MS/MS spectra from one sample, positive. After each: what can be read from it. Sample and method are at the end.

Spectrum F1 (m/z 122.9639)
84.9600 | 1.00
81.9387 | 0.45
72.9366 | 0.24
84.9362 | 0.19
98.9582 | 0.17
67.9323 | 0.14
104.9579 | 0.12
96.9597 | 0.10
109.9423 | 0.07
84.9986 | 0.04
Likely inorganic or metal-containing ion. Estimated probability 0.80. Retention 0.8 min.

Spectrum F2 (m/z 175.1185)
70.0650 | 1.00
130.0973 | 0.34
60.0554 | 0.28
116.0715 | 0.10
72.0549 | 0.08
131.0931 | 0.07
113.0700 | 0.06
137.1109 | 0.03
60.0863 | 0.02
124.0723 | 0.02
Tentatively Arginine, NC(N)=NCCCC(N)C(=O)O or a related isomer (C6H14N4O2, [M+H]+). Class: Carboxylic acids and derivatives. Estimated probability 0.50. Retention 1.2 min.
Assigned peaks: 131.0931 C4H11N4O+ (C2H4O lost); 130.0973 C5H12N3O+ (CH3NO lost); 116.0715 C5H10NO2+ (CH5N3 lost); 113.0700 C5H9N2O+ (CH6N2O lost); 70.0650 C4H8N+
Structure candidates for C6H14N4O2 [M+H]+, most likely first: Arginine, NC(N)=NCCCC(N)C(=O)O (0.33); not listed (0.67)

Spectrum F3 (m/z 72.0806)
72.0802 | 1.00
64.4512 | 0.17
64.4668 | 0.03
Composition C4H10N+; not identified further. This scan alone may not settle the call. Retention 0.8 min.

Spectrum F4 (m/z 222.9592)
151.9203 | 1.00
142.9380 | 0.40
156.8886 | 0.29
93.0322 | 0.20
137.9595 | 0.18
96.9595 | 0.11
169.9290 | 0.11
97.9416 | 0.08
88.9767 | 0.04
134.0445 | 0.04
Likely inorganic or metal-containing ion. Estimated probability 0.65. Retention 0.7 min.

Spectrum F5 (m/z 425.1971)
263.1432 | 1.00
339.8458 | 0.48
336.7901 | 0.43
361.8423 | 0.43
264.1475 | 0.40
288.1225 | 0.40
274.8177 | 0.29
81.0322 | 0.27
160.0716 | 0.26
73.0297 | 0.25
Precursor loses C6H10O5 to 263.1432. Retention 0.9 min.

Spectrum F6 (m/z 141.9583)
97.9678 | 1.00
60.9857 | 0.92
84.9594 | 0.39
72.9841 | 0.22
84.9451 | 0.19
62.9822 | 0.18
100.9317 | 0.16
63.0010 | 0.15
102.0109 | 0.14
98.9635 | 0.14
Likely inorganic or metal-containing ion. Estimated probability 0.80. Retention 0.6 min.

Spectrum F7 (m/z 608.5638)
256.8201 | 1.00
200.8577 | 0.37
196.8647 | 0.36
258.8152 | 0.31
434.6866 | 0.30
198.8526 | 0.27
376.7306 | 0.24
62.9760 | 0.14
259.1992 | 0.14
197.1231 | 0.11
Likely inorganic or metal-containing ion. Estimated probability 0.65. Retention 1.2 min.

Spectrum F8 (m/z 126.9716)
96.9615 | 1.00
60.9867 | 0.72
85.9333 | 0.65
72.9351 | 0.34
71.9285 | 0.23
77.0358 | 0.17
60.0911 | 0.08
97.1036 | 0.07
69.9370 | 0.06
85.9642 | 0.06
Likely inorganic or metal-containing ion. Estimated probability 0.65. Retention 0.6 min.

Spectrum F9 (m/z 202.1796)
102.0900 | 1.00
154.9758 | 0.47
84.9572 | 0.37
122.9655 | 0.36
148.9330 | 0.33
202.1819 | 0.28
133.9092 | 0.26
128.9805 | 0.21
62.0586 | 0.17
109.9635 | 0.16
Composition C11H24NO2+; not identified further. This scan alone may not settle the call. Much of the strong signal is not assigned to this ion. Retention 0.7 min.

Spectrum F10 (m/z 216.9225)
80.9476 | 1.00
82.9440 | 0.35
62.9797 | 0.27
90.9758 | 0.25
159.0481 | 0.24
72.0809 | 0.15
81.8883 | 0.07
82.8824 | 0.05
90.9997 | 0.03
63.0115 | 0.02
Likely salt cluster ion: C2O2ClF3Na3+. Estimated probability 0.97. Retention 1.0 min.

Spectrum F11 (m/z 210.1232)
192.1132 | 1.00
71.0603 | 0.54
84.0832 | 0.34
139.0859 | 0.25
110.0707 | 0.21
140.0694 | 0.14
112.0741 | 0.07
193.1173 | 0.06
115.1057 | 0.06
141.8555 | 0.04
C10H16N3O2+; most likely C10H15N3O2 as [M+H]+. No structure assigned. This scan alone may not settle the call. Estimated probability 0.79. Retention 1.4 min.
Assigned peaks: 192.1132 C10H14N3O+ (H2O lost); 139.0859 C7H11N2O+ (C3H5NO lost); 110.0707 C5H8N3+; 71.0603 C3H7N2+

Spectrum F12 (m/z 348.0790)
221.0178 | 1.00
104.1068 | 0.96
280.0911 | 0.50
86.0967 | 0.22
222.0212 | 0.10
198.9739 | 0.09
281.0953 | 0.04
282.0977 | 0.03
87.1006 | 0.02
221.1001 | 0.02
Low-mass fragments fit 104.1068 C5H14NO+, 86.0967 C5H12N+. Commonly read as 104.1068 (choline), 86.0967 (leucine or isoleucine immonium), though other structures fit. Retention 1.0 min.

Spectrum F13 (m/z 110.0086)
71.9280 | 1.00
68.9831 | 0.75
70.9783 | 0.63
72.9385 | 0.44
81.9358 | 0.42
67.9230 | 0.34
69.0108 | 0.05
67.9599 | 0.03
Likely inorganic or metal-containing ion. Estimated probability 0.80. Retention 0.7 min.

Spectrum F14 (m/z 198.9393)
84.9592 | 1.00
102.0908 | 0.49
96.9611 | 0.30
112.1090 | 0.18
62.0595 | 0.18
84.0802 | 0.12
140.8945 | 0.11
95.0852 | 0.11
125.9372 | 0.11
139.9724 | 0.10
Unknown. Retention 0.9 min.

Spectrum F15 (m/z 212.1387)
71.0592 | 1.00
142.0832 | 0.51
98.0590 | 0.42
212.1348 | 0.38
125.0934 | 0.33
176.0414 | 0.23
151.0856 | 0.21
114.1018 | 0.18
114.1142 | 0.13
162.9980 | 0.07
Composition C10H18N3O2+; not identified further. This scan alone may not settle the call. Retention 1.3 min.

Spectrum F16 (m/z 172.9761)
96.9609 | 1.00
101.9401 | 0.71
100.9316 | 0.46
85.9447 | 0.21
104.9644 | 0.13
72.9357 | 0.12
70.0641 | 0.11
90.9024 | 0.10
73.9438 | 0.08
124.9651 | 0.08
Likely inorganic or metal-containing ion. Estimated probability 0.80. Retention 0.6 min.

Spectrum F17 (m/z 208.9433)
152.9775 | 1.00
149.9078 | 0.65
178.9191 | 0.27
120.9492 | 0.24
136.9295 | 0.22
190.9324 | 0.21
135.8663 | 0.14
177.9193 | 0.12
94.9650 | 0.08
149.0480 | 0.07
Likely inorganic or metal-containing ion. Estimated probability 0.65. Retention 0.7 min.

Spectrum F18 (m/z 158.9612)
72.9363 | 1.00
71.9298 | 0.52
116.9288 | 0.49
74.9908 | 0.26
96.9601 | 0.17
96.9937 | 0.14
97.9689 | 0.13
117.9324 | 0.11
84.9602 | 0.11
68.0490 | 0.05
Likely inorganic or metal-containing ion. Estimated probability 0.65. Retention 0.6 min.

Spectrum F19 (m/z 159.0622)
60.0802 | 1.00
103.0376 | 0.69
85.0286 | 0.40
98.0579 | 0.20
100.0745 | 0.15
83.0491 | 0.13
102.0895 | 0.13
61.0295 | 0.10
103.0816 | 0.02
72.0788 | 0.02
Low-mass fragments fit 85.0286 C4H5O2+. Commonly read as 85.0286 (the acylcarnitine marker), though other structures fit. Retention 1.2 min.

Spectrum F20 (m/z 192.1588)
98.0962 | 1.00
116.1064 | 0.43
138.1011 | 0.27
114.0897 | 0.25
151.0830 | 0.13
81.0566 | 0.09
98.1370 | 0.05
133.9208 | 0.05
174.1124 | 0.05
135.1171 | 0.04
[M+H]+ of C9H21NO3, probably Triisopropanolamine, CC(O)CN(CC(C)O)CC(C)O. Estimated probability 0.84. Retention 1.4 min.
Assigned peaks: 116.1064 C6H14NO+ (C3H8O2 lost); 98.0962 C6H12N+ (C3H10O3 lost)
Structure candidates for C9H21NO3 [M+H]+, most likely first: Triisopropanolamine, CC(O)CN(CC(C)O)CC(C)O (0.84); not listed (0.16)

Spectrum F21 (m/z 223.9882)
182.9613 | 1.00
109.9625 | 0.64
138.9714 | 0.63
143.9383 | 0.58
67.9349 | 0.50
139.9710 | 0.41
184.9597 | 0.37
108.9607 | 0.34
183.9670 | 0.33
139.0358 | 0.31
Likely inorganic or metal-containing ion. Estimated probability 0.65. Retention 0.9 min.

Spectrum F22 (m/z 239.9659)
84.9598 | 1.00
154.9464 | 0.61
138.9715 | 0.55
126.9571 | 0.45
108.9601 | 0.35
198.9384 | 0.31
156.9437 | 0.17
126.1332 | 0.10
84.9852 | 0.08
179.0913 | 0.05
Likely inorganic or metal-containing ion. Estimated probability 0.65. Retention 0.9 min.

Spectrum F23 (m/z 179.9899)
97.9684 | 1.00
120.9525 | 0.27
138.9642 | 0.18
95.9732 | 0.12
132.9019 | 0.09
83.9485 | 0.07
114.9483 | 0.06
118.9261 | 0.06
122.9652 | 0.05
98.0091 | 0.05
Likely inorganic or metal-containing ion. Estimated probability 0.80. Retention 0.7 min.

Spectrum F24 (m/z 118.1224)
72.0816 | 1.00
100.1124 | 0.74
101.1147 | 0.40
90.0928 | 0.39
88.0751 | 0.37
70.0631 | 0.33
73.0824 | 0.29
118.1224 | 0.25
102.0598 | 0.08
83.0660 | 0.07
Best structure, with high confidence: N,N-Diethylethanolamine, CCN(CC)CCO (C6H15NO, [M+H]+). Class: Organonitrogen compounds. This scan alone may not settle the call. Estimated probability 0.91. Retention 1.3 min.
Assigned peaks: 118.1224 C6H16NO+ precursor; 100.1124 C6H14N+ (H2O lost); 88.0751 C4H10NO+ (C2H6 lost); 72.0816 C4H10N+ (C2H6O lost)
Structure candidates for C6H15NO [M+H]+, most likely first: N,N-Diethylethanolamine, CCN(CC)CCO (0.91); not listed (0.09)

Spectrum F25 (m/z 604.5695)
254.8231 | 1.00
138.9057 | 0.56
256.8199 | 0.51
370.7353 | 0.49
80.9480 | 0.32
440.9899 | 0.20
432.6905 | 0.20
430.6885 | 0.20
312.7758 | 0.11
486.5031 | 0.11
Likely inorganic or metal-containing ion. Estimated probability 0.65. Retention 1.2 min.

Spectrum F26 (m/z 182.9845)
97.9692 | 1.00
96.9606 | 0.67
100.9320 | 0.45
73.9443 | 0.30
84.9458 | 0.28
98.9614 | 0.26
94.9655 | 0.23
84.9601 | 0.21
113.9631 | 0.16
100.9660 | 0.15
Likely inorganic or metal-containing ion. Estimated probability 0.80. Retention 0.7 min.

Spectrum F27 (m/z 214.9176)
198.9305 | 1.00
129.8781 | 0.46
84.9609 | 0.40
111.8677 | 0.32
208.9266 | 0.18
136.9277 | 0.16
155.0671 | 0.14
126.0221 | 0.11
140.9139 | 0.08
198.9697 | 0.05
Likely inorganic or metal-containing ion. Estimated probability 0.65. Retention 0.7 min.

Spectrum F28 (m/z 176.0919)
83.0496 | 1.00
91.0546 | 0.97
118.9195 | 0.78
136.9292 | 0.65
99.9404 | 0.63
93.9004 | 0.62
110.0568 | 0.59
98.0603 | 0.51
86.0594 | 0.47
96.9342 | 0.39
C7H14NO4+; most likely C7H13NO4 as [M+H]+. No structure assigned. Much of the strong signal is not assigned to this ion. Retention 0.8 min.

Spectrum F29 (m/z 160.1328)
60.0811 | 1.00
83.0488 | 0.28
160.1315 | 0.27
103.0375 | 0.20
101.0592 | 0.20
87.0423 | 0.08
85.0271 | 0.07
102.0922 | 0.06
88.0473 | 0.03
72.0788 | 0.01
Tentatively (2-hydroxy-4-oxopentyl)-trimethylazanium, CC(=O)CC(O)C[N+](C)(C)C (C8H18NO2, [M]+). Class: Organonitrogen compounds. Estimated probability 0.55. Retention 1.3 min.
Assigned peaks: 160.1315 C8H18NO2+ precursor; 101.0592 C5H9O2+ (C3H9N lost); 83.0488 C5H7O+ (C3H11NO lost); 60.0811 C3H10N+
Structure candidates, most likely first: (2-hydroxy-4-oxopentyl)-trimethylazanium, CC(=O)CC(O)C[N+](C)(C)C as [M]+ (0.55); 4-aminovaleric acid betaine, CC(CCC(=O)[O-])[N+](C)(C)C as [M+H]+ (0.04); not listed (0.41)

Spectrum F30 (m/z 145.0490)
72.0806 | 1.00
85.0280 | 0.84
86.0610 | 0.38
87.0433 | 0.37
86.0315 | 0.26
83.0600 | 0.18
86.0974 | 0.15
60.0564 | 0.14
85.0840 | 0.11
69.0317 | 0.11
Precursor loses C2H4O2 to 85.0280. Low-mass fragments fit 87.0433 C4H7O2+, 85.0280 C4H5O2+. Retention 1.5 min.

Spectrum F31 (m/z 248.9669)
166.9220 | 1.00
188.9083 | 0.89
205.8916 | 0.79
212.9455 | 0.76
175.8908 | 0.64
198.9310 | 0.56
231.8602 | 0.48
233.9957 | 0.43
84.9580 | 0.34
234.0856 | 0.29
Likely inorganic or metal-containing ion. Estimated probability 0.65. Retention 0.8 min.

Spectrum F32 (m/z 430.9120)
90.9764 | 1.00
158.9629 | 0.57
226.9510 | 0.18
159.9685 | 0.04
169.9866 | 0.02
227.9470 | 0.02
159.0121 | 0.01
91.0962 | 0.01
Likely inorganic or metal-containing ion. Estimated probability 0.80. Retention 1.0 min.

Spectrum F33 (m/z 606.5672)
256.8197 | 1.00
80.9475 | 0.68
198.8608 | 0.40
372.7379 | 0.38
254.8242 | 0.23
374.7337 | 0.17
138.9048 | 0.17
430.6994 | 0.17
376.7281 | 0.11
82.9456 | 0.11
Likely inorganic or metal-containing ion. Estimated probability 0.80. Retention 1.4 min.

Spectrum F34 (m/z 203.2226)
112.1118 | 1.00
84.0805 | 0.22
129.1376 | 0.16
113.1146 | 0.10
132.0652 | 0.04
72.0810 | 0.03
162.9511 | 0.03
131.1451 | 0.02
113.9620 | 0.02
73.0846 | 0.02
[M+H]+ of C10H26N4, probably Spermine, NCCCNCCCCNCCCN. Much of the strong signal is not assigned to this ion. Retention 0.8 min.

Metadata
Sample origin: Homo sapiens
MS platform: 6540 Q-TOF LC/MS
Preparation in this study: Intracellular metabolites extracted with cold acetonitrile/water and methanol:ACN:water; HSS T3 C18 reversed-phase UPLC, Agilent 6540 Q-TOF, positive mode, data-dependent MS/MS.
Sample: time: 16 h; material: MAIT cells (CD161+ TCR Va7.2+), intracellular extract; treatment: IL-12/IL-18 cytokines
Study: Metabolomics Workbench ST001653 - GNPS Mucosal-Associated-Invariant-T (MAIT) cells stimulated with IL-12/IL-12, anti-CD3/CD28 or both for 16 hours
